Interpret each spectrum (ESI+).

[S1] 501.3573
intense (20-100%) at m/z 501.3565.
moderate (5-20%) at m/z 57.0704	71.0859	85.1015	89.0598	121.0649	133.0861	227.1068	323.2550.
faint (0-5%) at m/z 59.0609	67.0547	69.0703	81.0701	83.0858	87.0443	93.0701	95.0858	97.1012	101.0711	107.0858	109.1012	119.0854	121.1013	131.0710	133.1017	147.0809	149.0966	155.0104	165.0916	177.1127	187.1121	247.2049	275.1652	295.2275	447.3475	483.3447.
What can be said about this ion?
Tentative composition C29H50NaO5+. A better scan would help confirm this. Retention 318 s.
Annotated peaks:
  57.0704 C4H9+
  67.0547 C5H7+
  69.0703 C5H9+
  71.0859 C5H11+
  81.0701 C6H9+
  83.0858 C6H11+
  85.1015 C6H13+
  87.0443 C4H7O2+
  93.0701 C7H9+
  95.0858 C7H11+
  97.1012 C7H13+
  107.0858 C8H11+
  109.1012 C8H13+
  119.0854 C9H11+
  121.0649 C8H9O+
  121.1013 C9H13+
  131.0710 C6H11O3+
  133.1017 C10H13+
  147.0809 C10H11O+
  149.0966 C10H13O+
  165.0916 C10H13O2+
  187.1121 C13H15O+
  227.1068 C15H15O2+
  275.1652 C17H23O3+
  295.2275 C18H31O3+
  323.2550 C18H36NaO3+
  483.3447 C29H48NaO4+ (H2O lost)
  501.3565 C29H50NaO5+ precursor

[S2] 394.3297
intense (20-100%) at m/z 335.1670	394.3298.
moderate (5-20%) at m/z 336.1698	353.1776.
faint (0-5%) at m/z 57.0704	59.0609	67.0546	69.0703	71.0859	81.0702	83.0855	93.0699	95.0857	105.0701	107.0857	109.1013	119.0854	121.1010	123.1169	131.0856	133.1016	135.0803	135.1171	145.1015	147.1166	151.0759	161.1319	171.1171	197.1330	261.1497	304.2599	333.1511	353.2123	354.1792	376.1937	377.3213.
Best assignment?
Tentative composition C22H45NNaO3+. Another ion of the same compound would help confirm this. Retention 318 s.

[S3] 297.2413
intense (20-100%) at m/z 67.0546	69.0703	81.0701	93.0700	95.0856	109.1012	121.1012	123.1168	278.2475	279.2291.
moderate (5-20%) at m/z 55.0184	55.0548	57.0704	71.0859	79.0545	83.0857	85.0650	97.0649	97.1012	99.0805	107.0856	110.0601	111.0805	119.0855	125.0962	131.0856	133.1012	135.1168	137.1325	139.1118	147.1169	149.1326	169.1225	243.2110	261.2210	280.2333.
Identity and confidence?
Composition C18H33O3+; not identified further. A better scan would help confirm this. Retention 320 s.
Annotated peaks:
  55.0184 C3H3O+
  55.0548 C4H7+
  57.0704 C4H9+
  67.0546 C5H7+
  69.0703 C5H9+
  71.0859 C5H11+
  79.0545 C6H7+
  81.0701 C6H9+
  83.0857 C6H11+
  85.0650 C5H9O+
  93.0700 C7H9+
  95.0856 C7H11+
  97.0649 C6H9O+
  97.1012 C7H13+
  99.0805 C6H11O+
  107.0856 C8H11+
  109.1012 C8H13+
  111.0805 C7H11O+
  119.0855 C9H11+
  121.1012 C9H13+
  123.1168 C9H15+
  125.0962 C8H13O+
  131.0856 C10H11+
  133.1012 C10H13+
  135.1168 C10H15+
  137.1325 C10H17+
  139.1118 C9H15O+
  147.1169 C11H15+
  149.1326 C11H17+
  169.1225 C10H17O2+
  243.2110 C18H27+ (3 H2O lost)
  261.2210 C18H29O+ (2 H2O lost)

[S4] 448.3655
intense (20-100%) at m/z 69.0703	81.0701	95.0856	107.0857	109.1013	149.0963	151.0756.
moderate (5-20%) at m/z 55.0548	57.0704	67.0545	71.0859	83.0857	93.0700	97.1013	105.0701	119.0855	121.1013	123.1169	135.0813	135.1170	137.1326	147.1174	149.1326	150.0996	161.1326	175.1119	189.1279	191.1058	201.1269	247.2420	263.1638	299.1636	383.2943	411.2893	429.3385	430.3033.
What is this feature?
[M+NH4]+ of C24H46O6; a weak lead is Diglyceryl monooleate, CCCCCCCCC=CCCCCCCCC(=O)OCC(O)COCC(O)CO or something close to it. Class: Glycerolipids. Retention 318 s.
Annotated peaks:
  55.0548 C4H7+
  57.0704 C4H9+
  67.0545 C5H7+
  69.0703 C5H9+
  71.0859 C5H11+
  81.0701 C6H9+
  83.0857 C6H11+
  93.0700 C7H9+
  95.0856 C7H11+
  97.1013 C7H13+
  105.0701 C8H9+
  107.0857 C8H11+
  109.1013 C8H13+
  119.0855 C9H11+
  121.1013 C9H13+
  123.1169 C9H15+
  135.0813 C9H11O+
  135.1170 C10H15+
  137.1326 C10H17+
  147.1174 C11H15+
  149.0963 C10H13O+
  149.1326 C11H17+
  151.0756 C9H11O2+
  161.1326 C12H17+
  175.1119 C12H15O+
  189.1279 C13H17O+
  191.1058 C12H15O2+
  201.1269 C14H17O+
Candidates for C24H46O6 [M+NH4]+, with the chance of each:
  Diglyceryl monooleate, CCCCCCCCC=CCCCCCCCC(=O)OCC(O)COCC(O)CO 28%
  [2-(2,3-dihydroxypropoxy)-3-hydroxypropyl] octadec-9-enoate, CCCCCCCCC=CCCCCCCCC(=O)OCC(CO)OCC(O)CO 9%
  CCCCCCCCC=CCCCCCCCC(=O)OC(CO)COCC(O)CO 6%
  none of these 57%

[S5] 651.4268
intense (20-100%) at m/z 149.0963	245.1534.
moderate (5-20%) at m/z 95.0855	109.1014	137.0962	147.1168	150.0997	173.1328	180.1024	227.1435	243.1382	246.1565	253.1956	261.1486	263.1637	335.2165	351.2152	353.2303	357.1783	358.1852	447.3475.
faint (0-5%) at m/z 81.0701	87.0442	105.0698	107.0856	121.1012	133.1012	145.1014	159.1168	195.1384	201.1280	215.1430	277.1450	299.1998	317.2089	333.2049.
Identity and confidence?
Fragments with one fitting formula: 173.1328 C13H17+, 147.1168 C11H15+, 109.1014 C8H13+, 95.0855 C7H11+. Retention 321 s.

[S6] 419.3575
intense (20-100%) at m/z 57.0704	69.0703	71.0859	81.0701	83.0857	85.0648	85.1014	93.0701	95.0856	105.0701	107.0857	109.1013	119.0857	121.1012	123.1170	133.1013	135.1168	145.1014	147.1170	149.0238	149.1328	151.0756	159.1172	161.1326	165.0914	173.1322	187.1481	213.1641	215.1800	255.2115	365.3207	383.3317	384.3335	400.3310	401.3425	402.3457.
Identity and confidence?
Fragments with one fitting formula: 173.1322 C13H17+, 161.1326 C12H17+, 159.1172 C12H15+, 149.1328 C11H17+, 147.1170 C11H15+, 145.1014 C11H13+, 135.1168 C10H15+, 133.1013 C10H13+, 123.1170 C9H15+, 121.1012 C9H13+, 119.0857 C9H11+, 109.1013 C8H13+, 107.0857 C8H11+, 105.0701 C8H9+, 95.0856 C7H11+, 93.0701 C7H9+, 85.1014 C6H13+, 83.0857 C6H11+, 81.0701 C6H9+, 71.0859 C5H11+, 69.0703 C5H9+, 57.0704 C4H9+. Retention 319 s.

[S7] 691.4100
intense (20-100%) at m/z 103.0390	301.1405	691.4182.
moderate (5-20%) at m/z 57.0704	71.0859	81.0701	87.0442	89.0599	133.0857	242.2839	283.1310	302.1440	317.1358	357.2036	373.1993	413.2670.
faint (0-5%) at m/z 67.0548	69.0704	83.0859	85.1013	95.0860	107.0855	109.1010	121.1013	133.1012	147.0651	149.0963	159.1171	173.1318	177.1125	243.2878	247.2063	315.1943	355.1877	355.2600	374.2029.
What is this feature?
Fragments with one fitting formula: 103.0390 C4H7O3+, 89.0599 C4H9O2+, 87.0442 C4H7O2+, 81.0701 C6H9+, 71.0859 C5H11+, 57.0704 C4H9+. Commonly read as 89.0599 (polyethylene glycol unit), though other structures fit. Retention 321 s.

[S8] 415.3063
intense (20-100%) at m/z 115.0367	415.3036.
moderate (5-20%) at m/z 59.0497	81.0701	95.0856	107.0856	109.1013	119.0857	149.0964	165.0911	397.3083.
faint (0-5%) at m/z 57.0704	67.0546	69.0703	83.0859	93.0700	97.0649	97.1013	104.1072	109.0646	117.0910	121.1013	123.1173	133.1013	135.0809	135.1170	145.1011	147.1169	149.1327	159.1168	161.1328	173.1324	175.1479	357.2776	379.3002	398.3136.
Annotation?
Fragments with one fitting formula: 173.1324 C13H17+, 161.1328 C12H17+, 159.1168 C12H15+, 149.1327 C11H17+, 147.1169 C11H15+, 145.1011 C11H13+, 135.1170 C10H15+, 135.0809 C9H11O+, 133.1013 C10H13+, 123.1173 C9H15+, 121.1013 C9H13+, 119.0857 C9H11+, 109.1013 C8H13+, 107.0856 C8H11+, 104.1072 C5H14NO+, 97.1013 C7H13+, 95.0856 C7H11+, 93.0700 C7H9+, 83.0859 C6H11+, 81.0701 C6H9+, 69.0703 C5H9+, 67.0546 C5H7+, 59.0497 C3H7O+, 57.0704 C4H9+. Tentative formulas, best first: C24H39N4O2+ (94% of fragment height). Retention 315 s.

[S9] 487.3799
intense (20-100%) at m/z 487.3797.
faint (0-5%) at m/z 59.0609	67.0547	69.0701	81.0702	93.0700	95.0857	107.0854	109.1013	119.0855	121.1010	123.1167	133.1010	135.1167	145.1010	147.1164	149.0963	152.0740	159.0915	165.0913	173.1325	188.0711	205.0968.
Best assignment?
Tentative composition C29H52NaO4+. Retention 320 s.
Annotated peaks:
  67.0547 C5H7+
  69.0701 C5H9+
  81.0702 C6H9+
  93.0700 C7H9+
  95.0857 C7H11+
  107.0854 C8H11+
  109.1013 C8H13+
  119.0855 C9H11+
  121.1010 C9H13+
  123.1167 C9H15+
  133.1010 C10H13+
  135.1167 C10H15+
  145.1010 C11H13+
  147.1164 C11H15+
  149.0963 C10H13O+
  165.0913 C10H13O2+
  173.1325 C13H17+
  487.3797 C29H52NaO4+ precursor

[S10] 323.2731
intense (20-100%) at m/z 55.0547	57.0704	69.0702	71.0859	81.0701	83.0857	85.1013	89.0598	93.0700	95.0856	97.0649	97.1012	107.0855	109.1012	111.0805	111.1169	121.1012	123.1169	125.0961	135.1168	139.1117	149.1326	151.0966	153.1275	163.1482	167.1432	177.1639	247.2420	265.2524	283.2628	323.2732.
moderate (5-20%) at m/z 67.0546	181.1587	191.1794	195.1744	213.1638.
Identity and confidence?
Tentative composition C24H35+. Another ion of the same compound would help confirm this. Retention 322 s.
Annotated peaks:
  55.0547 C4H7+
  57.0704 C4H9+
  67.0546 C5H7+
  69.0702 C5H9+
  71.0859 C5H11+
  81.0701 C6H9+
  83.0857 C6H11+
  85.1013 C6H13+
  93.0700 C7H9+
  95.0856 C7H11+
  97.1012 C7H13+
  107.0855 C8H11+
  109.1012 C8H13+
  111.1169 C8H15+
  121.1012 C9H13+
  123.1169 C9H15+
  135.1168 C10H15+
  149.1326 C11H17+
  163.1482 C12H19+
  177.1639 C13H21+
  191.1794 C14H23+
  213.1638 C16H21+
  247.2420 C18H31+ (C6H4 lost)
  323.2732 C24H35+ precursor

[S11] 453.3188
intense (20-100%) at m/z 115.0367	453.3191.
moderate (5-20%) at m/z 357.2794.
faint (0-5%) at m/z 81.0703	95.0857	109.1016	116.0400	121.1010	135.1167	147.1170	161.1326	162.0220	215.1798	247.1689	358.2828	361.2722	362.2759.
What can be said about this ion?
Tentative composition C24H46NaO6+. Retention 317 s.
Annotated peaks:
  115.0367 C3H8NaO3+
  357.2794 C24H37O2+ (H9NaO4 lost)
  453.3191 C24H46NaO6+ precursor

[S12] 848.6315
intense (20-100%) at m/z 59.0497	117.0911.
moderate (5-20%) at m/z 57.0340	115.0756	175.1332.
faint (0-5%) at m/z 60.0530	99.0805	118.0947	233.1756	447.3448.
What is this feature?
[M+NH4]+ of C42H86O15, probably CC(O)COC(C)COC(C)COC(C)COC(C)COC(C)COC(C)COC(C)COC(C)COC(C)COC(C)COC(C)COC(C)COC(C)CO. Retention 316 s.
Annotated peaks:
  57.0340 C3H5O+
  59.0497 C3H7O+
  115.0756 C6H11O2+
  117.0911 C6H13O2+
  175.1332 C9H19O3+
  233.1756 C12H25O4+
  447.3448 C28H47O4+
Candidates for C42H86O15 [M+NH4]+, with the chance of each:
  CC(O)COC(C)COC(C)COC(C)COC(C)COC(C)COC(C)COC(C)COC(C)COC(C)COC(C)COC(C)COC(C)COC(C)CO 78%
  none of these 22%

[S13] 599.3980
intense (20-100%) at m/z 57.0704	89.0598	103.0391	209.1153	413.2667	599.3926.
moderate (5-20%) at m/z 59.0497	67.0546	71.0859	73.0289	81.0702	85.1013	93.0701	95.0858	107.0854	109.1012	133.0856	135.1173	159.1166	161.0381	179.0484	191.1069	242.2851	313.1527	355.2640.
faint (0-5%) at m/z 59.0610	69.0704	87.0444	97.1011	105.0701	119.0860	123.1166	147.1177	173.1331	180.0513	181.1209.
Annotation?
Fragments with one fitting formula: 159.1166 C12H15+, 135.1173 C10H15+, 109.1012 C8H13+, 107.0854 C8H11+, 103.0391 C4H7O3+, 95.0858 C7H11+, 93.0701 C7H9+, 89.0598 C4H9O2+, 85.1013 C6H13+, 81.0702 C6H9+, 73.0289 C3H5O2+, 71.0859 C5H11+, 67.0546 C5H7+, 59.0497 C3H7O+, 57.0704 C4H9+. Commonly read as 89.0598 (polyethylene glycol unit), though other structures fit. Retention 319 s.

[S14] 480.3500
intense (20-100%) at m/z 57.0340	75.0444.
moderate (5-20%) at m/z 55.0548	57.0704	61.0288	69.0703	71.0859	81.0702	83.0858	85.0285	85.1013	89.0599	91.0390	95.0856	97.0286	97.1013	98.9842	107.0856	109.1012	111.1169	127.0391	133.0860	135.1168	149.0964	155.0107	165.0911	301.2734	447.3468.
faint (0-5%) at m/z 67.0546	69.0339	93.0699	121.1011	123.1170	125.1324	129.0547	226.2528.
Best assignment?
Fragments with one fitting formula: 135.1168 C10H15+, 111.1169 C8H15+, 109.1012 C8H13+, 107.0856 C8H11+, 97.1013 C7H13+, 95.0856 C7H11+, 91.0390 C3H7O3+, 89.0599 C4H9O2+, 85.1013 C6H13+, 85.0285 C4H5O2+, 83.0858 C6H11+, 81.0702 C6H9+, 75.0444 C3H7O2+, 71.0859 C5H11+, 69.0703 C5H9+, 61.0288 C2H5O2+, 57.0704 C4H9+, 57.0340 C3H5O+, 55.0548 C4H7+. Tentative formulas, best first: C28H50NO3S+ (96% of fragment height); C31H46NO3+ (96% of fragment height); C24H50NO8+ (96% of fragment height). Retention 321 s.

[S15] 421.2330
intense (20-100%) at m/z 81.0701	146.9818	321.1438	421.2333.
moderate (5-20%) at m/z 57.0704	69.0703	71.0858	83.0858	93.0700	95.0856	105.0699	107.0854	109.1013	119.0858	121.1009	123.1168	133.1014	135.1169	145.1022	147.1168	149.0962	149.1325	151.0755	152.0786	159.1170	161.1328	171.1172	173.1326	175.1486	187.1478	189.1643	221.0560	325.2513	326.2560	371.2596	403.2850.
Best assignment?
Best structure, with high confidence: Tri(butoxyethyl)phosphate, CCCCOCCOP(=O)(OCCOCCCC)OCCOCCCC (C18H39O7P, [M+Na]+). A better scan would help confirm this. Retention 318 s.
Annotated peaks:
  57.0704 C4H9+
  69.0703 C5H9+
  71.0858 C5H11+
  81.0701 C6H9+
  83.0858 C6H11+
  93.0700 C7H9+
  95.0856 C7H11+
  105.0699 C8H9+
  107.0854 C8H11+
  109.1013 C8H13+
  119.0858 C9H11+
  121.1009 C9H13+
  123.1168 C9H15+
  133.1014 C10H13+
  135.1169 C10H15+
  145.1022 C11H13+
  146.9818 C2H5NaO4P+
  147.1168 C11H15+
  149.0962 C10H13O+
  149.1325 C11H17+
  151.0755 C9H11O2+
  159.1170 C12H15+
  161.1328 C12H17+
  171.1172 C13H15+
  173.1326 C13H17+
  175.1486 C13H19+
  187.1478 C14H19+
  189.1643 C14H21+
  321.1438 C12H27NaO6P+
  325.2513 C16H38O4P+ (C2HNaO3 lost)
  421.2333 C18H39NaO7P+ precursor
Candidates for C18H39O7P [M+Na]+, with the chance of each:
  Tri(butoxyethyl)phosphate, CCCCOCCOP(=O)(OCCOCCCC)OCCOCCCC 93%
  none of these 7%

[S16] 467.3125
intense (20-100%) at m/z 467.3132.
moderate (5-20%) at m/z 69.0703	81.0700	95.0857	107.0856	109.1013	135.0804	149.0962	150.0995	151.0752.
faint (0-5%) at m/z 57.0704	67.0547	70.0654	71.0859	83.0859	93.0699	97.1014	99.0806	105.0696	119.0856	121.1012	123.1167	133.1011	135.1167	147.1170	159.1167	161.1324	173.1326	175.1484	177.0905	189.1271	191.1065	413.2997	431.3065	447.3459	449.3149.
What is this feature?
Fragments with one fitting formula: 173.1326 C13H17+, 161.1324 C12H17+, 159.1167 C12H15+, 147.1170 C11H15+, 135.1167 C10H15+, 133.1011 C10H13+, 123.1167 C9H15+, 121.1012 C9H13+, 119.0856 C9H11+, 109.1013 C8H13+, 107.0856 C8H11+, 105.0696 C8H9+, 97.1014 C7H13+, 95.0857 C7H11+, 93.0699 C7H9+, 83.0859 C6H11+, 81.0700 C6H9+, 71.0859 C5H11+, 70.0654 C4H8N+, 69.0703 C5H9+, 67.0547 C5H7+, 57.0704 C4H9+. Tentative formulas, best first: C25H43N2O6+ (100% of fragment height). Retention 318 s.

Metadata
Organism: Rattus norvegicus
Acquired on: Q Exactive
Preparation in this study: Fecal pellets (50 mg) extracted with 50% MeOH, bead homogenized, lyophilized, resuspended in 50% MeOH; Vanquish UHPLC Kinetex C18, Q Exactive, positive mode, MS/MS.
Run details: material: feces
Dataset: ONR RatStudy
